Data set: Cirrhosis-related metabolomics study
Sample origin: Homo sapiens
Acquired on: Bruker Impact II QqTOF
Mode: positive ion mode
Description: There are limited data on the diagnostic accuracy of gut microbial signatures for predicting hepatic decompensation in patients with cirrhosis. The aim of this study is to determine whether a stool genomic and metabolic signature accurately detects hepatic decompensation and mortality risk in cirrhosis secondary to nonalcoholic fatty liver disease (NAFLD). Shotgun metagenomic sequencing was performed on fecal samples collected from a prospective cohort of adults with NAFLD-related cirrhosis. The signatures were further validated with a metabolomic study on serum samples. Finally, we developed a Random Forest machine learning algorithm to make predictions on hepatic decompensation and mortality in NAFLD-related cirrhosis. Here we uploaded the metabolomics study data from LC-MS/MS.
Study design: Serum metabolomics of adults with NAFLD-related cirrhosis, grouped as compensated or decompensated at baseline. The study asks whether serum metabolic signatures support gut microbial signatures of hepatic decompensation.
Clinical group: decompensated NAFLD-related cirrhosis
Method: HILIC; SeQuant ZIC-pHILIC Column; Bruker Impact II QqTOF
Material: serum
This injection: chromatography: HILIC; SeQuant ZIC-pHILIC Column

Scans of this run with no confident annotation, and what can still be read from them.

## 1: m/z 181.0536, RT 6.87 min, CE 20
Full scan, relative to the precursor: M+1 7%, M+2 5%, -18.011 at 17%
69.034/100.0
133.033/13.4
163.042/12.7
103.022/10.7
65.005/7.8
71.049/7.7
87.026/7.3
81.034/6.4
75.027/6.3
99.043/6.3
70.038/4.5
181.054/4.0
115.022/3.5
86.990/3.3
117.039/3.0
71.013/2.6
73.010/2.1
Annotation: Ion C6H13O4S+, likely [M+H]+ of C6H12O4S; structure open.
Assigned peaks: 65.005 CH5OS+ loss of C5H8O3; 69.034 C4H5O+ loss of C2H8O3S; 71.049 C4H7O+ loss of C2H6O3S; 75.027 C3H7S+ loss of C3H6O4; 81.034 C5H5O+ loss of CH8O3S; 87.026 C4H7S+ loss of C2H6O4; 99.043 C5H7O2+ loss of CH6O2S; 103.022 C4H7OS+ loss of C2H6O3; 133.033 C5H9O2S+ loss of CH4O2; 163.042 C6H11O3S+ loss of H2O; 181.054 C6H13O4S+ (precursor)

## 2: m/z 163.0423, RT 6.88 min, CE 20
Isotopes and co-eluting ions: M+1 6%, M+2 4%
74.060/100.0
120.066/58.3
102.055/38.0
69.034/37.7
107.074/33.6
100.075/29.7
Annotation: The ion is C6H11O3S+. Another ion of the same compound would help confirm this. Much of the strong signal is not assigned to this ion.

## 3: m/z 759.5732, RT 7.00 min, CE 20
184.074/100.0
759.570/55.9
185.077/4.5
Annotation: Tentatively the lipid PC 34:2 (C42H80NO8P, [M+H]+). What was isolated is the M+1 isotope of that ion.

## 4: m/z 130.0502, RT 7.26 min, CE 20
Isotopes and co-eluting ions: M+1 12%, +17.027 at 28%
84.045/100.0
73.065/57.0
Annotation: The ion is C5H8NO3+.
Chance of each structure for C5H7NO3 [M+H]+: 4-hydroxy-2,3-dihydro-1H-pyrrole-2-carboxylic acid, O=C(O)C1CC(O)=CN1, p=0.05; Pyroglutamic acid, O=C1CCC(C(=O)O)N1, p=0.05; 1-formylazetidine-2-carboxylic acid, O=CN1CCC1C(=O)O, p=0.04; none of these, p=0.86
Assigned peaks: 84.045 C4H6NO+ loss of CH2O2

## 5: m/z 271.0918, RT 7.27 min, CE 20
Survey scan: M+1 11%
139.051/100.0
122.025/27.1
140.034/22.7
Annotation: Ion C11H15N2O6+, likely [M+H]+ of C11H14N2O6; structure open.
Chance of each structure for C11H14N2O6 [M+H]+: 1 Beta-ribofuranosylpyridin-4-one 3-carboxamide, NC(=O)c1cn(C2OC(CO)C(O)C2O)ccc1=O, p=0.42; NC(=O)c1cccn(C2OC(CO)C(O)C2O)c1=O, p=0.03; none of these, p=0.55
Assigned peaks: 122.025 C6H4NO2+ loss of C5H11NO4; 139.051 C6H7N2O2+ loss of C5H8O4; 140.034 C6H6NO3+ loss of C5H9NO3

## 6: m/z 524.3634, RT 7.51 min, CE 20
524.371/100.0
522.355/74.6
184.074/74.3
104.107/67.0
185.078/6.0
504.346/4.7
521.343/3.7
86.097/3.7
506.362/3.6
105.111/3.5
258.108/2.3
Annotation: Ion formula probably C26H53NO7P+. What was isolated is the M+2 isotope of that ion.

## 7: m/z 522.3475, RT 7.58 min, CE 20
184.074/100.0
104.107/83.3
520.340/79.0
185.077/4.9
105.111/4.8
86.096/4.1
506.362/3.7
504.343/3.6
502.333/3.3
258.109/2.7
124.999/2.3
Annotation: Ion formula probably C26H51NO7P+. What was isolated is the M+2 isotope of that ion.

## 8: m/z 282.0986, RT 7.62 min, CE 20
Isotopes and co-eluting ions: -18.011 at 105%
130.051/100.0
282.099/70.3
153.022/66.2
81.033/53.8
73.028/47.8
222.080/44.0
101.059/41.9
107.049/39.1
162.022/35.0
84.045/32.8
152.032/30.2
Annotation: Ion formula probably C10H20NO6S+. Another ion of the same compound would help confirm this.
Assigned peaks: 73.028 C3H5O2+; 81.033 C5H5O+; 84.045 C4H6NO+ loss of C6H14O5S; 101.059 C5H9O2+ loss of C5H11NO4S; 107.049 C7H7O+ loss of C3H13NO5S; 130.051 C5H8NO3+ loss of C5H12O3S; 153.022 C4H9O4S+ loss of C6H11NO2; 162.022 C5H8NO3S+ loss of C5H12O3; 222.080 C8H16NO4S+ loss of C2H4O2; 282.099 C10H20NO6S+ (precursor)

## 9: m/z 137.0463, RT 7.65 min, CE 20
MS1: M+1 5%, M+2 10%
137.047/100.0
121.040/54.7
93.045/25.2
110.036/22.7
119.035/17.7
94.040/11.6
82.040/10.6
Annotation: Ion C5H5N4O+, likely [M+H]+ of C5H4N4O; structure open.

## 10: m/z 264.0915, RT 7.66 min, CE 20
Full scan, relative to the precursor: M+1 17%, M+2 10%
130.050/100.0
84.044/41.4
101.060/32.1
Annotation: Ion C10H18NO5S+, likely [M+H]+ of C10H17NO5S; structure open. Class: Carboxylic acids and derivatives.
Assigned peaks: 84.044 C4H6NO+ loss of C6H12O4S; 101.060 C5H9O2+ loss of C5H9NO3S; 130.050 C5H8NO3+ loss of C5H10O2S

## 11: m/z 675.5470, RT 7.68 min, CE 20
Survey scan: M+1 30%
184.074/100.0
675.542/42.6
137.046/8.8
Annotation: Ion C37H76N2O6P+, likely [M+H]+ of C37H75N2O6P; structure open. A better scan would help confirm this.
Assigned peaks: 184.074 C5H15NO4P+; 675.542 C37H76N2O6P+ (precursor)

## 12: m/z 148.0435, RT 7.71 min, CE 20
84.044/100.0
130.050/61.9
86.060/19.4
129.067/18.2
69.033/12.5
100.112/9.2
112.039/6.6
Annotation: Ion C5H10NO2S+, likely [M+H]+ of C5H9NO2S; structure open. Class: Carboxylic acids and derivatives. A better scan would help confirm this.
Assigned peaks: 69.033 C4H5O+ loss of CH5NOS; 84.044 C4H6NO+ loss of CH4OS; 86.060 C4H8NO+ loss of CH2OS; 112.039 C5H6NO2+ loss of H4S

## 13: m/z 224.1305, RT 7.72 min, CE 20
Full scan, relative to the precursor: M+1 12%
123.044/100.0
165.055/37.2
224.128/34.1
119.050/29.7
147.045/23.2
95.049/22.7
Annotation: [M]+ of C12H18NO3, probably tyrosine betaine, C[N+](C)(C)C(Cc1ccc(O)cc1)C(=O)O.
Chance of each structure for C12H18NO3 [M]+: tyrosine betaine, C[N+](C)(C)C(Cc1ccc(O)cc1)C(=O)O, p=0.72; none of these, p=0.28
Assigned peaks: 95.049 C6H7O+ (piece *c1ccc(O)cc1); 119.050 C8H7O+ loss of C4H11NO2; 123.044 C7H7O2+ loss of C5H11NO; 147.045 C9H7O2+ loss of C3H11NO; 165.055 C9H9O3+ (piece *C(Cc1ccc(O)cc1)C(=O)O); 224.128 C12H18NO3+ (precursor)

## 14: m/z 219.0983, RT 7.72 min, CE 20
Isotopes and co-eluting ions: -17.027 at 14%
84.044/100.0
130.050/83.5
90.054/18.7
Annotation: Ion C8H15N2O5+, likely [M+H]+ of C8H14N2O5; structure open. Class: Carboxylic acids and derivatives.
Chance of each structure for C8H14N2O5 [M+H]+: CC(NC(=O)CCC(N)C(=O)O)C(=O)O, p=0.32; none of these, p=0.68
Assigned peaks: 84.044 C4H6NO+ loss of C4H9NO4; 90.054 C3H8NO2+ loss of C5H7NO3; 130.050 C5H8NO3+ loss of C3H7NO2

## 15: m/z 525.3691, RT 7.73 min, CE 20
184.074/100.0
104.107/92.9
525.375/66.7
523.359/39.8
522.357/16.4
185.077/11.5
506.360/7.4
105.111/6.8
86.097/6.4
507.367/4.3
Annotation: The ion is C26H55NO7P+. Class: Glycerophospholipids. What was isolated is the M+1 isotope of that ion.

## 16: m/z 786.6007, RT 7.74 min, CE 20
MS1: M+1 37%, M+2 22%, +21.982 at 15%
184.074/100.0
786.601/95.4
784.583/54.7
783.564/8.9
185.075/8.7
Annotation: The ion is C44H85NO8P+. Class: Glycerophospholipids. A better scan would help confirm this.
Assigned peaks: 184.074 C5H15NO4P+; 786.601 C44H85NO8P+ (precursor)

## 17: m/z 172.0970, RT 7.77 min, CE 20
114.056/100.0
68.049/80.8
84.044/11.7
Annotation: Ion C8H14NO3+, likely [M+H]+ of C8H13NO3; structure open. Class: Carboxylic acids and derivatives.
Chance of each structure for C8H13NO3 [M+H]+: CC(=O)CC1CCC(C(=O)O)N1 (in silico), p=0.18; none of these, p=0.82
Assigned peaks: 68.049 C4H6N+ loss of C4H8O3; 84.044 C4H6NO+ loss of C4H8O2; 114.056 C5H8NO2+ loss of C3H6O

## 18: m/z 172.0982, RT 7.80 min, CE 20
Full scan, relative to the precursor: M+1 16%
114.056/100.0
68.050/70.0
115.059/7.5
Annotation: Ion C8H14NO3+, likely [M+H]+ of C8H13NO3; structure open. A better scan would help confirm this.
Chance of each structure for C8H13NO3 [M+H]+: CC(=O)CC1CCC(C(=O)O)N1 (in silico), p=0.20; none of these, p=0.80
Assigned peaks: 68.050 C4H6N+ loss of C4H8O3; 114.056 C5H8NO2+ loss of C3H6O

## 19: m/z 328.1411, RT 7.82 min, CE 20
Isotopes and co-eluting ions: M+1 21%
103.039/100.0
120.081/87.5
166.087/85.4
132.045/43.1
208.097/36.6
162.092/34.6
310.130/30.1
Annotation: Ion C15H22NO7+, likely [M+H]+ of C15H21NO7; structure open. Class: Carboxylic acids and derivatives. A better scan would help confirm this.
Chance of each structure for C15H21NO7 [M+H]+: O=C(O)C(Cc1ccccc1)NC1OC(CO)C(O)C(O)C1O (in silico), p=0.18; none of these, p=0.82
Assigned peaks: 103.039 C4H7O3+; 120.081 C8H10N+; 132.045 C8H6NO+ loss of C7H16O6; 162.092 C10H12NO+ loss of C5H10O6; 166.087 C9H12NO2+ loss of C6H10O5; 208.097 C11H14NO3+ loss of C4H8O4; 310.130 C15H20NO6+ loss of H2O
